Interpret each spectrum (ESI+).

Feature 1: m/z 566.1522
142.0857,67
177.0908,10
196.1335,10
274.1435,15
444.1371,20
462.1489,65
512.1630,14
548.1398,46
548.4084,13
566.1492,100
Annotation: Losses from the precursor: H2O to 548.1398. Small ions: 142.0857 C7H12NO2+. No confident formula. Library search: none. It comes off at 6.8 min.

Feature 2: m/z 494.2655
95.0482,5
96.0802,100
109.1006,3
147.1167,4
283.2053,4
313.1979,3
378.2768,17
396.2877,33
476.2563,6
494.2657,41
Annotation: Losses from the precursor: H3PO4 to 396.2877. Small ions: 96.0802 C6H10N+. No confident formula. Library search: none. It comes off at 6.8 min.

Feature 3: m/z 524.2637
394.2364,5 C25H32NO3+
395.2383,1
420.2520,13 C27H34NO3+
421.2556,4
436.2469,17 C27H34NO4+ (C3H4O3 lost)
437.2497,5
464.2410,5 C28H34NO5+ (C2H4O2 lost)
465.2455,2
524.2625,100 C30H38NO7+ (precursor)
Annotation: Best ion formula, uncertain: C30H38NO7+. Confidence 0.69. It comes off at 6.9 min.

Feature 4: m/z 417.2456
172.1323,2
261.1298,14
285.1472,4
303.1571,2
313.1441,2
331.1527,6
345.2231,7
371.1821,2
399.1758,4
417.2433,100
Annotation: Ion C19H38NaO8+, likely [M+Na]+ of C19H38O8; structure open. It comes off at 6.9 min.

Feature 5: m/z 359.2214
127.0748,23 C7H11O2+
159.0468,21
267.1732,60 C19H23O+ (C3H8O3 lost)
283.1682,71 C19H23O2+ (C3H8O2 lost)
295.2030,20
313.1777,22 C20H25O3+ (C2H6O lost)
313.2141,19 C21H29O2+ (CH2O2 lost)
323.1979,21
341.1731,34
341.2083,100
Annotation: Ion C22H31O4+, likely [M+H]+ of C22H30O4; structure open. Confidence 0.85. It comes off at 6.9 min.
Structure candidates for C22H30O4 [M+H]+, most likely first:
  Canrenoic acid, CC12CCC(=O)C=C1C=CC1C2CCC2(C)C1CCC2(O)CCC(=O)O: 46%
  CC12CCC(=O)CC1C(=O)CC1C2CCC2(C)C1CCC21CCC(=O)O1: 9%
  CC(C(=O)O)C1CCC2C3C=CC4=CC(=O)CCC4(C)C3CC(O)C12C (in silico): 5%
  CCOC(=O)C1(C)C(=O)CCC2(C)C1CCC1(C)c3cocc3CCC12: 4%
  none of these: 36%

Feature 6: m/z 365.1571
165.0901,4 C10H13O2+
287.1635,5
301.1777,6
305.1706,7
315.1553,4
329.1731,4
333.1290,6 C16H22NaO6+ (CH4O lost)
333.1676,4
347.1866,8
365.1562,100 C17H26NaO7+ (precursor)
Annotation: Best ion formula, uncertain: C17H26NaO7+. A better scan would help confirm this. Confidence 0.81. It comes off at 6.9 min.

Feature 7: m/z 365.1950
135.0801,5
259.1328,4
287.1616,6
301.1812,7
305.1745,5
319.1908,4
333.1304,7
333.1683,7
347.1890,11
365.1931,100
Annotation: The ion is C20H29O6+. It comes off at 7.0 min.

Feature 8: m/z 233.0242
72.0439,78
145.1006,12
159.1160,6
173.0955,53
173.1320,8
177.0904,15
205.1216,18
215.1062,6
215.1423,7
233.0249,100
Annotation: [M+H]+ of C9H10Cl2N2O, probably Diuron, CN(C)C(=O)Nc1ccc(Cl)c(Cl)c1. It comes off at 7.0 min.

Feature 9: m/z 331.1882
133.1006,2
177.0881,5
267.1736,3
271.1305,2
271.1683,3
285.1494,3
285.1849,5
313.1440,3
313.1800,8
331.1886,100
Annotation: Small ions: 133.1006 C10H13+. No confident formula. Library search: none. It comes off at 7.0 min.

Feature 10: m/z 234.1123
135.0798,34 C9H11O+ (C4H5NO2 lost)
145.1006,12 C11H13+ (C2H3NO3 lost)
147.0798,22 C10H11O+ (C3H5NO2 lost)
161.0954,35 C11H13O+ (C2H3NO2 lost)
173.0954,100 C12H13O+ (CH3NO2 lost)
190.0406,28
198.0456,15
214.0405,29
222.0457,35
234.1145,73
Annotation: Ion C13H16NO3+, likely [M+H]+ of C13H15NO3; structure open. Confidence 0.87. It comes off at 7.0 min.

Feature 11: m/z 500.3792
59.0487,61 C3H7O+
115.0746,8 C6H11O2+
117.0539,6 C5H9O3+
117.0903,100 C6H13O2+
131.0695,8 C6H11O3+
164.1064,5 C10H14NO+
175.1321,29 C9H19O3+
233.1732,8 C12H25O4+
359.1213,5
455.2159,25
Annotation: [M+NH4]+ of C24H50O9, probably PPG (8), CC(O)COC(C)COC(C)COC(C)COC(C)COC(C)COC(C)COC(C)CO. Confidence 0.85. It comes off at 7.1 min.
Structure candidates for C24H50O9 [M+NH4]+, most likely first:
  PPG (8), CC(O)COC(C)COC(C)COC(C)COC(C)COC(C)COC(C)COC(C)CO: 85%
  none of these: 15%

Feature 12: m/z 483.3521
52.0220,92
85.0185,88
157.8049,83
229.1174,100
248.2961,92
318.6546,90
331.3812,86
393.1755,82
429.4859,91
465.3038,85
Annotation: The ion is C24H51O9+. A better scan would help confirm this. It comes off at 7.2 min.

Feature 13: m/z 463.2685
95.0846,21 C7H11+
133.1003,19 C10H13+
135.1155,16 C10H15+
161.0944,18 C11H13O+
205.1211,20 C13H17O2+
335.1814,39
431.1999,18
445.1075,16
445.2184,31
463.2696,100 C26H39O7+ (precursor)
Annotation: Best ion formula, uncertain: C26H39O7+. Confidence 0.81. It comes off at 7.2 min.

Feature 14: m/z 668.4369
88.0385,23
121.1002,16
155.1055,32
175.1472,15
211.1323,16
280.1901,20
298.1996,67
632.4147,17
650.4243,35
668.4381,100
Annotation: Losses from the precursor: H2O to 650.4243, 2 H2O to 632.4147. Small ions: 155.1055 C9H15O2+, 121.1002 C9H13+, 88.0385 C3H6NO2+. No confident formula. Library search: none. It comes off at 7.2 min.

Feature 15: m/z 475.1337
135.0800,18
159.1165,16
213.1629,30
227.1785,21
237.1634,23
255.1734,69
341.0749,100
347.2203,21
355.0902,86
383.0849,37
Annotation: Small ions: 159.1165 C12H15+, 135.0800 C9H11O+. No confident formula. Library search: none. It comes off at 7.3 min.

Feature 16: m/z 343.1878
57.0695,23 C4H9+
83.0850,29 C6H11+
98.9837,45 H4O4P+
101.0956,38 C6H13O+
124.9994,24 C2H6O4P+
143.0099,100 C2H8O5P+
187.0362,13 C4H12O6P+
199.0725,30 C6H16O5P+
243.0985,59 C8H20O6P+
325.2113,58
Annotation: [M+H]+ of C14H31O7P; a weak lead is bis(2-butoxyethyl) 2-hydroxyethyl phosphate, CCCCOCCOP(=O)(OCCO)OCCOCCCC or something close to it. Likely class: Organic phosphoric acids and derivatives. Confidence 0.52. It comes off at 7.3 min.
Structure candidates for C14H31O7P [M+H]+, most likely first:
  bis(2-butoxyethyl) 2-hydroxyethyl phosphate, CCCCOCCOP(=O)(OCCO)OCCOCCCC: 39%
  CCCCOCCOCCOP(=O)(O)OCCOCCCC (in silico): 4%
  none of these: 57%

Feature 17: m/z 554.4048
156.1012,17 C8H14NO2+
312.2155,39 C17H30NO4+
313.2190,12
462.3559,10 C28H48NO4+ (C3H8O3 lost)
480.3658,13 C28H50NO5+ (C3H6O2 lost)
518.3814,30 C31H52NO5+ (2 H2O lost)
519.3848,21
536.3921,44 C31H54NO6+ (H2O lost)
537.3952,33
554.4023,100 C31H56NO7+ (precursor)
Annotation: Ion C31H56NO7+, likely [M+H]+ of C31H55NO7; structure open. Confidence 0.75. It comes off at 7.3 min.

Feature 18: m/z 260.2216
70.0647,4
88.0751,75 C4H10NO+
106.0857,100 C4H12NO2+ (*N(CCO)CCO)
107.0889,2
155.1423,2
199.1686,61 C12H23O2+ (C2H7NO lost)
200.1720,5
242.2107,5 C14H28NO2+ (H2O lost)
260.2213,33 C14H30NO3+ (precursor)
Annotation: [M+H]+ of C14H29NO3, probably N,N-bis(2-hydroxyethyl)decanamide, CCCCCCCCCC(=O)N(CCO)CCO. Confidence 0.77. It comes off at 7.3 min.
Structure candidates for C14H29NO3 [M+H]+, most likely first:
  N,N-bis(2-hydroxyethyl)decanamide, CCCCCCCCCC(=O)N(CCO)CCO: 77%
  none of these: 23%

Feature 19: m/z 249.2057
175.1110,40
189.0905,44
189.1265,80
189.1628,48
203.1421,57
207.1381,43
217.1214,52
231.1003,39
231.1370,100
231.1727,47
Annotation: Best ion formula, uncertain: C13H29O4+. This spectrum alone may not be enough to confirm it. It comes off at 7.3 min.

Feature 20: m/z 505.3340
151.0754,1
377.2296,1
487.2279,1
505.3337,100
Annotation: Best ion formula, uncertain: C24H50NaO9+. This ion alone may not settle the call. It comes off at 7.4 min.

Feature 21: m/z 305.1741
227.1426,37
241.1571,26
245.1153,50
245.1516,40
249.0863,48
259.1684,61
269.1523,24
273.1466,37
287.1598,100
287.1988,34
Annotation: Losses from the precursor: CH4O to 273.1466, CH2O2 to 259.1684, C2H4O2 to 245.1516, CH2O2 + H2O to 241.1571. No confident formula. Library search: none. It comes off at 7.4 min.

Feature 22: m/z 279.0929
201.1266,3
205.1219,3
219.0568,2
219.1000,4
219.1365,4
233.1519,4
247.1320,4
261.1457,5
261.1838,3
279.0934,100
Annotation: Best ion formula, uncertain: C18H16OP+. This spectrum alone may not be enough to confirm it. It comes off at 7.4 min.

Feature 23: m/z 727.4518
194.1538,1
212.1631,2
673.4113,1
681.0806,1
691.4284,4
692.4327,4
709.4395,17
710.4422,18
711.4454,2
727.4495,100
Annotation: Ion C41H63N2O9+, likely [M+H]+ of C41H62N2O9; structure open. It comes off at 7.4 min.

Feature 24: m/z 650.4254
70.0283,13 C3H4NO+
121.1007,6 C9H13+
155.1060,8 C9H15O2+
175.1474,7 C13H19+
211.1320,5 C12H19O3+
257.1382,6
280.1885,6 C16H26NO3+
523.2491,33
632.4135,14 C36H58NO8+ (H2O lost)
650.4238,100 C36H60NO9+ (precursor)
Annotation: Best ion formula, uncertain: C36H60NO9+. Confidence 0.61. It comes off at 7.4 min.

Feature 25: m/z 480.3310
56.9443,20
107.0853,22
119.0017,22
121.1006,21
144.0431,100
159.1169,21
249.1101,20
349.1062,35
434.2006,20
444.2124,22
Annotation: Best ion formula, uncertain: C27H46NO6+. It comes off at 7.5 min.

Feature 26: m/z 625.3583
150.0907,17 C9H12NO+
166.0853,9 C9H12NO2+
182.1169,100 C10H16NO2+
208.0962,20 C11H14NO3+
275.1744,38 C16H23N2O2+
291.1693,93 C16H23N2O3+
297.0698,12 C12H13N2O7+
301.1540,7 C17H21N2O3+
307.2005,60 C17H27N2O3+
333.1793,20 C18H25N2O4+
Annotation: Best ion formula, uncertain: C34H49N4O7+. Confidence 0.69. It comes off at 7.5 min.

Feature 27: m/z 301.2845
240.2313,100 C15H30NO+ (C2H7NO lost)
241.1215,2
269.1555,3
283.1311,2
283.1697,6
301.2830,7 C17H37N2O2+ (precursor)
Annotation: Ion C17H37N2O2+, likely [M+H]+ of C17H36N2O2; structure open. Confidence 0.86. It comes off at 7.5 min.
Structure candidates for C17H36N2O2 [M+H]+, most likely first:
  lauramidopropyl dimethylamine oxide, CCCCCCCCCCCC(=O)NCCC[N+](C)(C)[O-]: 49%
  none of these: 51%

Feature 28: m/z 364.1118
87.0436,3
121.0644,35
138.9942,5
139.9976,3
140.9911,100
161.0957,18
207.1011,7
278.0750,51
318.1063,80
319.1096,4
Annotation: Best ion formula, uncertain: C19H21ClNO4+. What was isolated is the M+2 isotope of that ion. It comes off at 7.6 min.

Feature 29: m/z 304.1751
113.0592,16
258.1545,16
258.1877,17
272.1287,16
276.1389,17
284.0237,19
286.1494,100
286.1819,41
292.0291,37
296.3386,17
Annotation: The ion is C14H26NO6+. A better scan would help confirm this. It comes off at 7.6 min.

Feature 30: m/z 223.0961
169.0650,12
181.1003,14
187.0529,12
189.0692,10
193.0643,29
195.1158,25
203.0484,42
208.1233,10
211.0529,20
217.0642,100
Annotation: The ion is C12H15O4+. A better scan would help confirm this. It comes off at 7.8 min.

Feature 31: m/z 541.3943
59.0488,100 C3H7O+
82.9364,14
115.0746,14 C6H11O2+
117.0906,100 C6H13O2+
152.8496,18
175.0703,12
175.1321,20 C9H19O3+
200.1273,21
201.1298,14
523.2427,13
Annotation: [M+H]+ of C27H56O10, probably PPG (9), CC(O)COC(C)COC(C)COC(C)COC(C)COC(C)COC(C)COC(C)COC(C)CO. Confidence 0.78. It comes off at 7.8 min.
Structure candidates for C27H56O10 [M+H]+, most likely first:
  PPG (9), CC(O)COC(C)COC(C)COC(C)COC(C)COC(C)COC(C)COC(C)COC(C)CO: 78%
  none of these: 22%

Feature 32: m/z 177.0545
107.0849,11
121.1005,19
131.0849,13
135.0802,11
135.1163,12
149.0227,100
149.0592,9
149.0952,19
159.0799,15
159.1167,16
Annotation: Tentatively Monoethyl phthalate, CCOC(=O)c1ccccc1C(=O)O (C10H10O4, [M+H-H2O]+). It comes off at 7.8 min.

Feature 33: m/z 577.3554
104.1050,1
140.1049,1
449.2491,1
505.3343,28 C26H49O9+ (CH5NaO2 lost)
506.3383,4
545.3672,1
577.3550,100 C27H54NaO11+ (precursor)
Annotation: Tentatively CCCCCCCCOCCOCCOCCOCCOCCOCCOCCOCCOCCC(=O)O (C27H54O11, [M+Na]+). Confidence 0.50. It comes off at 7.8 min.
Structure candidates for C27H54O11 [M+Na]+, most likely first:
  CCCCCCCCOCCOCCOCCOCCOCCOCCOCCOCCOCCC(=O)O: 50%
  none of these: 50%

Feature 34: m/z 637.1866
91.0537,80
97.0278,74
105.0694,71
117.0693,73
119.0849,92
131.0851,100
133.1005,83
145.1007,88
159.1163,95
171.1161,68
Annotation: Small ions: 171.1161 C13H15+, 159.1163 C12H15+, 145.1007 C11H13+, 133.1005 C10H13+, 131.0851 C10H11+, 119.0849 C9H11+, 117.0693 C9H9+, 105.0694 C8H9+, 97.0278 C5H5O2+, 91.0537 C7H7+. Commonly read as 91.0537 (benzyl or tropylium), though other structures fit. No confident formula. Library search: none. It comes off at 7.9 min.

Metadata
Source given for the study: environmental samples
Instrument: LTQ Orbitrap Elite
Preparation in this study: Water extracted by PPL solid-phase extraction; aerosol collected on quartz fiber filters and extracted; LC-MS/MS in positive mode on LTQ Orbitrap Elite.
Material: seawater or river water
Setting: surf zone
Method: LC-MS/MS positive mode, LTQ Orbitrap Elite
Site: Imperial Beach
Extract: PPL solid-phase extraction
Latitude and longitude as deposited: 32.58 N, 117.13 W
Project: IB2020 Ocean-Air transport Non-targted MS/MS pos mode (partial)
